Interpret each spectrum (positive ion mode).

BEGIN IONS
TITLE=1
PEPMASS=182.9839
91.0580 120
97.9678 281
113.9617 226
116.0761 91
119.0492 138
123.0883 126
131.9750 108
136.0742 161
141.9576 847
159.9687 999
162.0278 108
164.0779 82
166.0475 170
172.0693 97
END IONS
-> Reads as inorganic or metal-containing ion. Retention time: 46 s.

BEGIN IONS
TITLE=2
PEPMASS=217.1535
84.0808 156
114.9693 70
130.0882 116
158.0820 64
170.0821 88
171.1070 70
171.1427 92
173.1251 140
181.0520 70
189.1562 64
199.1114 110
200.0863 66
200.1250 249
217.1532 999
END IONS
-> Best ion formula, uncertain: C10H21N2O3+. A better scan would help confirm this. Retention time: 46 s.

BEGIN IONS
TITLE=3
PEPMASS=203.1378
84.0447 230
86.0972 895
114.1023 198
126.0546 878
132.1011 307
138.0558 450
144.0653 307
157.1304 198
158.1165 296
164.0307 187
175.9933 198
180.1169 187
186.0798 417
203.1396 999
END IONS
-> Best ion formula, uncertain: C9H19N2O3+. Retention time: 46 s.

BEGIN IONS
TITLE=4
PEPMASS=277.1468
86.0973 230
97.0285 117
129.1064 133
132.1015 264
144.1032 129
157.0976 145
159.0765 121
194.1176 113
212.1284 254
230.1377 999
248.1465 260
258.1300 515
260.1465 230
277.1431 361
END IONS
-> Small ions: 86.0973 C5H12N+. Commonly read as 86.0973 (leucine or isoleucine immonium), though other structures fit. Retention time: 46 s.

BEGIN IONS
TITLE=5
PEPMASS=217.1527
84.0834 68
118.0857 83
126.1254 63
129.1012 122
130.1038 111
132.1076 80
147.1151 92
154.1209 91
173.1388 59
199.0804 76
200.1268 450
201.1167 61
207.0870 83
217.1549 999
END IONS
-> Best ion formula, uncertain: C10H21N2O3+. A better scan would help confirm this. Retention time: 47 s.

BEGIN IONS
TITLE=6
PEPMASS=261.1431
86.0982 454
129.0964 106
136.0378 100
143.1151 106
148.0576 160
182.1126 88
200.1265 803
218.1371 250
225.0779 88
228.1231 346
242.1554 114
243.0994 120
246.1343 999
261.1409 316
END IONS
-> Peaks explained: 218.1371 C10H20NO4+, 200.1265 C10H18NO3+, 136.0378 C7H6NO2+. Ion C11H21N2O5+, likely [M+H]+ of C11H20N2O5; structure open. Retention time: 48 s.

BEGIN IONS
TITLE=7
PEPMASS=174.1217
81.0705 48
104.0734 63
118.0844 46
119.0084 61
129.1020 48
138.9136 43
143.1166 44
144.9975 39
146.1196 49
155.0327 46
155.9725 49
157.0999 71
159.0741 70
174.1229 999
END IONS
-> Best ion formula, uncertain: C7H16N3O2+. A better scan would help confirm this. Retention time: 48 s.

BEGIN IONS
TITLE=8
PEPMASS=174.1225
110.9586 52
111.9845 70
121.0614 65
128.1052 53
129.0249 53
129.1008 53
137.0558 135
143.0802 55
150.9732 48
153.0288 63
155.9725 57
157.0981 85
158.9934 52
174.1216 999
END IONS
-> Ion formula C7H16N3O2+; adduct and structure open. A better scan would help confirm this. Retention time: 48 s.

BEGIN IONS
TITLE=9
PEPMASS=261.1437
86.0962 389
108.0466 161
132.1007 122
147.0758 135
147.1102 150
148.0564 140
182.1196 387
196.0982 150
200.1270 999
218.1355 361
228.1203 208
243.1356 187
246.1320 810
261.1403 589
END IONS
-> Candidate ion formulas, none certain: C11H21N2O5+ (score 0.64, explains 40%). Top candidate: [M+H]+ of C11H20N2O5. Under C11H21N2O5+: assigned ions: 200.1270 C10H18NO3+, 147.0758 C5H11N2O3+, 86.0962 C5H12N+. Losses from the precursor: C5H7NO3 to 132.1007. Retention time: 49 s.

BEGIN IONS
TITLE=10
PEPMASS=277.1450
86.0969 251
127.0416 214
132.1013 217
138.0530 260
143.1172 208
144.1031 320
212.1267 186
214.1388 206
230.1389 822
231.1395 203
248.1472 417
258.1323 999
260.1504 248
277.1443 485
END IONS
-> Small ions: 86.0969 C5H12N+. Commonly read as 86.0969 (leucine or isoleucine immonium), though other structures fit. Retention time: 49 s.

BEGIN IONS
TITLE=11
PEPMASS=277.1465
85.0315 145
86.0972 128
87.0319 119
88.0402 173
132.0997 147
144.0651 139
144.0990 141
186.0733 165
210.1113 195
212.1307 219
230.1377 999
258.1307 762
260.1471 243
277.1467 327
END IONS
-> Best ion formula, uncertain: C12H22NO6+. The selected precursor is its M+1 isotope peak. Retention time: 50 s.

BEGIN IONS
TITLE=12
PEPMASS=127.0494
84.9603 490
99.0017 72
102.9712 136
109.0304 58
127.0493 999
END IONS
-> Best ion formula, uncertain: C5H7N2O2+. A better scan would help confirm this. Retention time: 50 s.

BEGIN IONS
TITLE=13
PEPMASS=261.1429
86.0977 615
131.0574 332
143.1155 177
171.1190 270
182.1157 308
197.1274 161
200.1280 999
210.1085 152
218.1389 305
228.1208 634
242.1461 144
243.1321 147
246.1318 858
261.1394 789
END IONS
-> Candidate ion formulas, none certain: C11H21N2O5+ (score 0.70, explains 55%). Top candidate: [M+H]+ of C11H20N2O5. Losses from the precursor: H2O to 243.1321, CH2O2 + H2O to 197.1274. Retention time: 51 s.

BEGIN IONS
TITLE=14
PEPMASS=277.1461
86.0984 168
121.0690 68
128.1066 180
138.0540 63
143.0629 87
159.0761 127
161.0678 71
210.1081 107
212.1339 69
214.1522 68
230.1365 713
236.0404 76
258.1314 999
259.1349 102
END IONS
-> Unassigned. Retention time: 51 s.

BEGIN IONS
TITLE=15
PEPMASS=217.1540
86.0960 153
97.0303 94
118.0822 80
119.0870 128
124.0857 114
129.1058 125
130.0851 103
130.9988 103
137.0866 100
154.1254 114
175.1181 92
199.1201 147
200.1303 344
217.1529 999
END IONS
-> Best ion formula, uncertain: C10H21N2O3+. A better scan would help confirm this. Retention time: 52 s.

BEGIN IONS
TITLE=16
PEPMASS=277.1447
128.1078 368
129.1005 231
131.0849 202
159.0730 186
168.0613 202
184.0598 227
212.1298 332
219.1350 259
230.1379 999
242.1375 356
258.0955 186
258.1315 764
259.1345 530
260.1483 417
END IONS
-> Losses from the precursor: H2O to 259.1345. Small ions: 131.0849 C10H11+, 128.1078 C7H14NO+. Retention time: 53 s.

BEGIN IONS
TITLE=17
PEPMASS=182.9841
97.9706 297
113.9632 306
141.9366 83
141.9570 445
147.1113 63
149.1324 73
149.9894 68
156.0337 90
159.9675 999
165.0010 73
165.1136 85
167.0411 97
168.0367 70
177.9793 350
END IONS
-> Reads as inorganic or metal-containing ion. Retention time: 53 s.

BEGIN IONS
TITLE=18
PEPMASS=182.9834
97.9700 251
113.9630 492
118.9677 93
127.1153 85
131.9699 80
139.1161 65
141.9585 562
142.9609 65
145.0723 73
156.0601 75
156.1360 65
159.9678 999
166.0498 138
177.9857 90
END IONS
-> Reads as inorganic or metal-containing ion. Retention time: 54 s.

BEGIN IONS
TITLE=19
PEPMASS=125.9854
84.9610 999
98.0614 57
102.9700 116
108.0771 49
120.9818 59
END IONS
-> Reads as calcium adduct ion (CaC3H4NO2+). Retention time: 54 s.

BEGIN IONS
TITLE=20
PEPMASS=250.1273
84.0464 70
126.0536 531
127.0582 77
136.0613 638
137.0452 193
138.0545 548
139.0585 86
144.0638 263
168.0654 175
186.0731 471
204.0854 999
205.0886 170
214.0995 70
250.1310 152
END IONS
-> [M+H]+ of C10H19NO6; best candidate, uncertain: CCOC1OC(CO)C(O)C(O)C1NC(C)=O. Class: Organooxygen compounds. Retention time: 55 s.
Ranked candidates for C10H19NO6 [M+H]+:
- CCOC1OC(CO)C(O)C(O)C1NC(C)=O 0.64
- COC1OC(CO)C(O)C(OC)C1NC(C)=O 0.04
- other 0.32

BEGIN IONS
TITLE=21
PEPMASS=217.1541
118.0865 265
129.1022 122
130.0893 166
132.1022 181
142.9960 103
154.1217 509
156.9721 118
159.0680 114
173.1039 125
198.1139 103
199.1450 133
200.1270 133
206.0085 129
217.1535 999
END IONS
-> Ion C10H21N2O3+, likely [M+H]+ of C10H20N2O3; structure open. Retention time: 55 s.

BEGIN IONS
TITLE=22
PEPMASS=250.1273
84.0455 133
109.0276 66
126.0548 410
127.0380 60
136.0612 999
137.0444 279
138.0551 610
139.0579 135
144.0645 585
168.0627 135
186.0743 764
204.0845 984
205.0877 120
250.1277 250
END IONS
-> [M+H]+ of C10H19NO6; best candidate, uncertain: CCOC1OC(CO)C(O)C(O)C1NC(C)=O. Retention time: 56 s.
Ranked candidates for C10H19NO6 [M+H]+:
- CCOC1OC(CO)C(O)C(O)C1NC(C)=O 0.64
- COC1OC(CO)C(O)C(OC)C1NC(C)=O 0.04
- other 0.32

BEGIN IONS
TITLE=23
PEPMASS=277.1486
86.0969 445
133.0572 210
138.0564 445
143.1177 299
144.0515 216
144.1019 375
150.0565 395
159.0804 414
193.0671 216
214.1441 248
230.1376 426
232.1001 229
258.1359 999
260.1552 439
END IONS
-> Small ions: 86.0969 C5H12N+. Commonly read as 86.0969 (leucine or isoleucine immonium), though other structures fit. Retention time: 57 s.

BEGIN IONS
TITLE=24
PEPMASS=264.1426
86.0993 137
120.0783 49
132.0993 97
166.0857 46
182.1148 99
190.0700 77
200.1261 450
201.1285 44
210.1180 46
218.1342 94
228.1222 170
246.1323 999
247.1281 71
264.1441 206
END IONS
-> Ion C11H22NO6+, likely [M+H]+ of C11H21NO6; structure open. Class: Carboxylic acids and derivatives. A better scan would help confirm this. Retention time: 57 s.
Ranked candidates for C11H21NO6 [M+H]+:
- CC(C)CC(NCC(=O)C(O)C(O)CO)C(=O)O 0.17
- CC(C)CC(NCC1(O)OCC(O)C1O)C(=O)O (in silico) 0.05
- other 0.78

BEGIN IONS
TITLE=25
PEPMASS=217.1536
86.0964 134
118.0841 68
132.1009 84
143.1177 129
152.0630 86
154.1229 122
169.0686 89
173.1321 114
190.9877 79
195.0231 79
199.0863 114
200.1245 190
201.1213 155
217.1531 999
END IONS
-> Ion formula C10H21N2O3+; adduct and structure open. A better scan would help confirm this. Retention time: 58 s.

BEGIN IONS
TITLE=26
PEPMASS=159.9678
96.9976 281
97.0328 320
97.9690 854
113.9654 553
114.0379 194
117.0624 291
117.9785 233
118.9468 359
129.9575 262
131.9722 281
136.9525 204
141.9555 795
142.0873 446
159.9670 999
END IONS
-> Losses from the precursor: CO to 131.9722, CH2O to 129.9575. Retention time: 58 s.

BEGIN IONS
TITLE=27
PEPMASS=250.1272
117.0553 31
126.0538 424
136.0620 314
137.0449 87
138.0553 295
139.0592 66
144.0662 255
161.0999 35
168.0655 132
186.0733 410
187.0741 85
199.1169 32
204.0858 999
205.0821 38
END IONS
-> [M+H]+ of C10H19NO6; best candidate, uncertain: CCOC1OC(CO)C(O)C(O)C1NC(C)=O. Retention time: 58 s.
Ranked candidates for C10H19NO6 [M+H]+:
- CCOC1OC(CO)C(O)C(O)C1NC(C)=O 0.64
- COC1OC(CO)C(O)C(OC)C1NC(C)=O 0.04
- other 0.32

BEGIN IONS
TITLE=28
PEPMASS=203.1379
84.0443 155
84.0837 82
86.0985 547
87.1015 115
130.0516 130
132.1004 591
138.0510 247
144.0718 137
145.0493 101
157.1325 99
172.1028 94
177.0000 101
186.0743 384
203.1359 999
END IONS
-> Losses from the precursor: CH2O2 to 157.1325. Small ions: 84.0443 C4H6NO+. Commonly read as 84.0443 (glutamate or glutamine fragment), though other structures fit. Retention time: 58 s.

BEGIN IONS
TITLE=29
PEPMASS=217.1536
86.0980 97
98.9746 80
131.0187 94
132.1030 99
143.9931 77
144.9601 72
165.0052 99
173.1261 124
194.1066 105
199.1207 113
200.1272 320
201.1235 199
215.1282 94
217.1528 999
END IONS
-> Peaks explained: 201.1235 C9H17N2O3+, 200.1272 C10H18NO3+. Best ion formula, uncertain: C10H21N2O3+. Retention time: 59 s.

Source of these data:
Source: Mus musculus
MS platform: maXis
Preparation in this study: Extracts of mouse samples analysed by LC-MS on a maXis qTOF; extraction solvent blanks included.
Genotype: IgHEL transgenic
Model: STAM
Data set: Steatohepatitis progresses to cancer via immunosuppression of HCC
Tags: HCC, NAFLD, NASH
